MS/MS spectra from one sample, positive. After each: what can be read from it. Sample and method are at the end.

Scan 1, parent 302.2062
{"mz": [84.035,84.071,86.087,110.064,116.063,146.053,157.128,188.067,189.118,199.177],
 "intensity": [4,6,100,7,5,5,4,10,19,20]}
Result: Ion formula probably C14H28N3O4+. A better scan would help confirm this. Much of the strong signal is not assigned to this ion. RT 204 s.

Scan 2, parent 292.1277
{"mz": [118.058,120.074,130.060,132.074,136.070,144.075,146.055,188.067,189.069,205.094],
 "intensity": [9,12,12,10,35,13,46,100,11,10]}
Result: Likely formula C14H17N3O4 ([M+H]+, ion C14H18N3O4+). RT 199 s.

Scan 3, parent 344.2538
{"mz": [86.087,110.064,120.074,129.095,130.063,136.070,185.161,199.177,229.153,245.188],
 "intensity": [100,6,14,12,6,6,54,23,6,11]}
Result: Ion formula probably C17H34N3O4+. A better scan would help confirm this. Much of the strong signal is not assigned to this ion. RT 235 s.

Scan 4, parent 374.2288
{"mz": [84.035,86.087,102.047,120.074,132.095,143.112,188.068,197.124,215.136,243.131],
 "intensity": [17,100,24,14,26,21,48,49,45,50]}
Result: Composition C17H32N3O6+; not identified further. A better scan would help confirm this. Much of the strong signal is not assigned to this ion. RT 232 s.

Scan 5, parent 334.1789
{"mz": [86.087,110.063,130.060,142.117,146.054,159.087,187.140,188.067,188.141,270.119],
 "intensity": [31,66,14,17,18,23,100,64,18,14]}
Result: Ion formula probably C14H28N3O4S+. A better scan would help confirm this. RT 203 s.

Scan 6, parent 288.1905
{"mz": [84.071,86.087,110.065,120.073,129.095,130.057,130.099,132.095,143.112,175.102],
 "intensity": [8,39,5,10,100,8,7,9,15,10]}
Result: Ion formula probably C13H26N3O4+. A better scan would help confirm this. Much of the strong signal is not assigned to this ion. RT 212 s.

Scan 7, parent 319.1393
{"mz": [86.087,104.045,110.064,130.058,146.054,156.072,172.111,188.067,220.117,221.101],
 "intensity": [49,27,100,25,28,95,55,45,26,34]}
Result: Ion formula probably C15H19N4O4+. A better scan would help confirm this. Much of the strong signal is not assigned to this ion. RT 201 s.

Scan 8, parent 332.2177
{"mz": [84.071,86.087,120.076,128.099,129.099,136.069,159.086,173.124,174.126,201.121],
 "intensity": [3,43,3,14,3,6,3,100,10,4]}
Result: Composition C15H30N3O5+; not identified further. A better scan would help confirm this. Much of the strong signal is not assigned to this ion. RT 227 s.

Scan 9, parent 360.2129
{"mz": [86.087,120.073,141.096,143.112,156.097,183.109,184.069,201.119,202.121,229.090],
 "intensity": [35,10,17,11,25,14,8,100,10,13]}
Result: Composition C16H30N3O6+; not identified further. A better scan would help confirm this. RT 232 s.

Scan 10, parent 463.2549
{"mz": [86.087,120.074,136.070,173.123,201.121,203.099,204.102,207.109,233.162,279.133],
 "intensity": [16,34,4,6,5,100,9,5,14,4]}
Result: Ion formula probably C23H35N4O6+. RT 226 s.

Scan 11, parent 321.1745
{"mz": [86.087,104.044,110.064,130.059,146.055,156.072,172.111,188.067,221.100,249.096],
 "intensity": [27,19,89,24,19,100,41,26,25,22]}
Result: Low-mass fragments fit 172.111 C12H14N+. RT 202 s.

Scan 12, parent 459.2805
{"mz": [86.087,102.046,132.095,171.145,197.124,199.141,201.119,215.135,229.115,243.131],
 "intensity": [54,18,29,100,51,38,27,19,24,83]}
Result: Ion formula probably C21H39N4O7+. A better scan would help confirm this. Much of the strong signal is not assigned to this ion. RT 231 s.

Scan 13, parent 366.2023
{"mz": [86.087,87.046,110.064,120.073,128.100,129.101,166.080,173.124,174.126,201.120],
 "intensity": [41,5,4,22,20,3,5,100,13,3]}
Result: Ion formula probably C18H28N3O5+. Much of the strong signal is not assigned to this ion. RT 238 s.

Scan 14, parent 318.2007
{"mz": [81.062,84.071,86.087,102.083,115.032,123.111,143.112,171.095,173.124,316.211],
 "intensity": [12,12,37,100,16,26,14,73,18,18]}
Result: Ion formula probably C14H28N3O5+. A better scan would help confirm this. Much of the strong signal is not assigned to this ion. RT 213 s.

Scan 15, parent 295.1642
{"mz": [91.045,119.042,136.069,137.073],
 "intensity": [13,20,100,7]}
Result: Composition C15H23N2O4+; not identified further. A better scan would help confirm this. Much of the strong signal is not assigned to this ion. RT 207 s.

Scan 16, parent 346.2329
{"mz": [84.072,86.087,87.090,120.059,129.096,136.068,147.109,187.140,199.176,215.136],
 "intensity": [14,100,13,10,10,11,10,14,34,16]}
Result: Ion formula probably C16H32N3O5+. A better scan would help confirm this. Much of the strong signal is not assigned to this ion. RT 201 s.

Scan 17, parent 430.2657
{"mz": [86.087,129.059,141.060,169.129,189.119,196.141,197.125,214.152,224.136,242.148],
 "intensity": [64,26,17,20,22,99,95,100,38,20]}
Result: Composition C19H36N5O6+; not identified further. A better scan would help confirm this. RT 218 s.

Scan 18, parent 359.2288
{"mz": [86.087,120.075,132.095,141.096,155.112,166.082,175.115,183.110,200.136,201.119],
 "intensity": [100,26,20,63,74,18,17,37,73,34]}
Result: Composition C16H31N4O5+; not identified further. A better scan would help confirm this. RT 227 s.

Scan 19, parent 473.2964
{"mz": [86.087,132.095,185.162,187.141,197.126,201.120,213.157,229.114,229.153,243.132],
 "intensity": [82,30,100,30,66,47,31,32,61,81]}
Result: Ion formula probably C22H41N4O7+. A better scan would help confirm this. Much of the strong signal is not assigned to this ion. RT 240 s.

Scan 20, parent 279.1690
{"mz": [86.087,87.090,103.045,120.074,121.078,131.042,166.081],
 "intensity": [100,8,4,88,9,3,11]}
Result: Ion formula probably C15H23N2O3+. A better scan would help confirm this. Much of the strong signal is not assigned to this ion. RT 226 s.

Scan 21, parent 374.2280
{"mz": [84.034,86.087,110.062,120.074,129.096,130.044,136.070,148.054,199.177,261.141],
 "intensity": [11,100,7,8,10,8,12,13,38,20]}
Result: Composition C17H32N3O6+; not identified further. A better scan would help confirm this. Much of the strong signal is not assigned to this ion. RT 199 s.

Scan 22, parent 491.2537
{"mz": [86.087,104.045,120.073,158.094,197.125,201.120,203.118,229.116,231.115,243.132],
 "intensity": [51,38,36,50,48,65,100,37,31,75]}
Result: Composition C21H39N4O7S+; not identified further. A better scan would help confirm this. RT 239 s.

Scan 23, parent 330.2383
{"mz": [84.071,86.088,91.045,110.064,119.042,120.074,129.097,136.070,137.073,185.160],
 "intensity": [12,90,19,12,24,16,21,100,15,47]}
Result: Ion formula probably C16H32N3O4+. A better scan would help confirm this. Much of the strong signal is not assigned to this ion. RT 222 s.

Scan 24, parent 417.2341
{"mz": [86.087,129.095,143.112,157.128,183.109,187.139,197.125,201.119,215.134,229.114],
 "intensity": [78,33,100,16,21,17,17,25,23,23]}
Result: Ion formula probably C18H33N4O7+. A better scan would help confirm this. Much of the strong signal is not assigned to this ion. RT 222 s.

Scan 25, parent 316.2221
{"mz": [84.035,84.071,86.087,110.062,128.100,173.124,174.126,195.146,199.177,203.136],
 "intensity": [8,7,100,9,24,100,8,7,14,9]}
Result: Ion formula probably C15H30N3O4+. A better scan would help confirm this. Much of the strong signal is not assigned to this ion. RT 205 s.

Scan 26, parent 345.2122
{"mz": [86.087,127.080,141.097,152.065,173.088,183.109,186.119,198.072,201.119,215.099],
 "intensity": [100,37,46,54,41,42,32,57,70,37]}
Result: Ion formula probably C15H29N4O5+. A better scan would help confirm this. RT 209 s.

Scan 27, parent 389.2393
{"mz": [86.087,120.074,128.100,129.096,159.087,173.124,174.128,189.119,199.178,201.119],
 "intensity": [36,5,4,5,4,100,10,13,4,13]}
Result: Composition C17H33N4O6+; not identified further. A better scan would help confirm this. RT 225 s.

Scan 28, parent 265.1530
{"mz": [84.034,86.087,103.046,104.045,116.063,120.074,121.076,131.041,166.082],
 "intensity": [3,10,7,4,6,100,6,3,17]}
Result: Ion formula probably C14H21N2O3+. Much of the strong signal is not assigned to this ion. RT 208 s.

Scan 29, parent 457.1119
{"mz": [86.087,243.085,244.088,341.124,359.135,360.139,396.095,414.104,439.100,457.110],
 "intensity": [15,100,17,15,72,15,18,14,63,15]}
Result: [M+H]+ of C17H21N4O9P, probably flavin mononucleotide, Cc1cc2nc3c(O)nc(=O)nc-3n(CC(O)C(O)C(O)COP(=O)(O)O)c2cc1C. Estimated probability 0.82. RT 214 s.
Peak formulas, by exact mass: 243.085 C5H16N4O5P+; 359.135 C17H19N4O5+ from *CC(O)C(O)C(O)Cn1c2nc(=O)nc(O)c-2nc2cc(C)c(C)cc21; 396.095 C16H19N3O7P+; 414.104 C16H21N3O8P+; 439.100 C17H20N4O8P+; 457.110 C17H22N4O9P+ precursor
Structure candidates for C17H21N4O9P [M+H]+, most likely first: 0.82 flavin mononucleotide, Cc1cc2nc3c(O)nc(=O)nc-3n(CC(O)C(O)C(O)COP(=O)(O)O)c2cc1C; 0.03 Cc1cc2nc3c(=O)[nH]c(=O)nc-3n(CC(O)C(OP(=O)(O)O)C(O)CO)c2cc1C; 0.15 other

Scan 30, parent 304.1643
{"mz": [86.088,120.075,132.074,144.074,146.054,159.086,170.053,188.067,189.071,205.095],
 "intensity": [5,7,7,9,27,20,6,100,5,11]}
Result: Composition C16H22N3O3+; not identified further. A better scan would help confirm this. Much of the strong signal is not assigned to this ion. RT 221 s.

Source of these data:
Source: Kyphosus sandwicensis
MS platform: maXis
Study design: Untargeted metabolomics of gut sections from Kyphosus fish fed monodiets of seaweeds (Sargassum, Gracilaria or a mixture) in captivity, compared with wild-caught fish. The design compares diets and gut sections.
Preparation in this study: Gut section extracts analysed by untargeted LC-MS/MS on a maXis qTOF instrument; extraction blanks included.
Sample: setting: farmed; material: gut (foregut or midgut); treatment: Sargassum diet
Study: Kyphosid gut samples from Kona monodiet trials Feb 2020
